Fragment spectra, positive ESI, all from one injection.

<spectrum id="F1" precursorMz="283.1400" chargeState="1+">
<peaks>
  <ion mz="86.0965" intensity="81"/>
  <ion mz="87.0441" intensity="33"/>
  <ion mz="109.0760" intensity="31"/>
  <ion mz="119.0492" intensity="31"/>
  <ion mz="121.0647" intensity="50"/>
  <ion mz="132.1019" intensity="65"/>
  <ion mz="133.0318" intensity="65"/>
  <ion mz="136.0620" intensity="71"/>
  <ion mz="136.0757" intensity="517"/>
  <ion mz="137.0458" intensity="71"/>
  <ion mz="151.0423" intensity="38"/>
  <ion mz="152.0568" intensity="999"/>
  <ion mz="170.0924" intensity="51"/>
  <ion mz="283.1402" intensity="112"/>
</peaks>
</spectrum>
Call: Ion formula C12H19N4O4+; adduct and structure open. A better scan would help confirm this. Retention time: 21 s.

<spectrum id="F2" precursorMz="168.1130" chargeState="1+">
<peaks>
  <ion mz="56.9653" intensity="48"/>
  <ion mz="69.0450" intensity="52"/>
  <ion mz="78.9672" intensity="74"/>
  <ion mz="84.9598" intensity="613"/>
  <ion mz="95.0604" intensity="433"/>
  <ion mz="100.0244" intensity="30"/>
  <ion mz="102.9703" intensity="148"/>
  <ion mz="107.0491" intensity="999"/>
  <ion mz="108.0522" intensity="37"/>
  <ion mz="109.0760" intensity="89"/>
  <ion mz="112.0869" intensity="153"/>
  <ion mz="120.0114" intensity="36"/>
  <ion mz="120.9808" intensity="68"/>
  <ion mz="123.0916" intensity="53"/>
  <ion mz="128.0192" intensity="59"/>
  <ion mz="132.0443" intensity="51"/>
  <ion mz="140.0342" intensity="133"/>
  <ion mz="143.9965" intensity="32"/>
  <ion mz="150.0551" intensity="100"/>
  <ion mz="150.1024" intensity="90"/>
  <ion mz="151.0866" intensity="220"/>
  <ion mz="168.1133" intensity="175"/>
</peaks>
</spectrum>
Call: Likely formula C8H13N3O ([M+H]+, ion C8H14N3O+). Estimated probability 0.82. Retention time: 22 s.
Assigned peaks: 168.1133: C8H14N3O+ (precursor) | 151.0866: C8H11N2O+ | 150.1024: C8H12N3+ | 123.0916: C7H11N2+ | 112.0869: C5H10N3+ | 109.0760: C6H9N2+ | 107.0491: C7H7O+ | 95.0604: C5H7N2+ | 69.0450: C3H5N2+

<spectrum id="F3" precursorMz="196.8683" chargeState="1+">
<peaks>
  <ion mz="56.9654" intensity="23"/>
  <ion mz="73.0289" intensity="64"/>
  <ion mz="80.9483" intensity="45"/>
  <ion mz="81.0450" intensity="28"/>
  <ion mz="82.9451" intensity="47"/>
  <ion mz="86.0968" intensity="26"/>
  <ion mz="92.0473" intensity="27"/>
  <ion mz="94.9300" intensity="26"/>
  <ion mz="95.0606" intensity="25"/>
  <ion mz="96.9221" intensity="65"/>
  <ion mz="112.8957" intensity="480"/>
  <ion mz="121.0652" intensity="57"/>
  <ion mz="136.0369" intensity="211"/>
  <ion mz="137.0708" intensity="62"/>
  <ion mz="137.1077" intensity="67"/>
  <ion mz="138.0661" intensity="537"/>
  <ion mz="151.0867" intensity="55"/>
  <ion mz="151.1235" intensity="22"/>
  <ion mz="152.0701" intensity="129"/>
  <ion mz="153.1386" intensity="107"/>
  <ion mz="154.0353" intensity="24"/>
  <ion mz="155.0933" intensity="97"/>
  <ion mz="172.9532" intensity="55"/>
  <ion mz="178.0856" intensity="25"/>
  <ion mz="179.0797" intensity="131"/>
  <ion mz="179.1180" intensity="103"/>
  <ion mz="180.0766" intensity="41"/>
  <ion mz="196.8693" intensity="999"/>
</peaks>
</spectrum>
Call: No formula scored well. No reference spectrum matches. Retention time: 16 s.

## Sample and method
Source given for the study: environmental samples
Acquired on: Q Exactive
Preparation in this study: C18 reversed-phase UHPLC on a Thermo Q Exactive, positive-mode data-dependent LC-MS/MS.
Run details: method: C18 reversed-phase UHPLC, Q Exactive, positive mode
Title: EMP 500 Metabolomics
MassIVE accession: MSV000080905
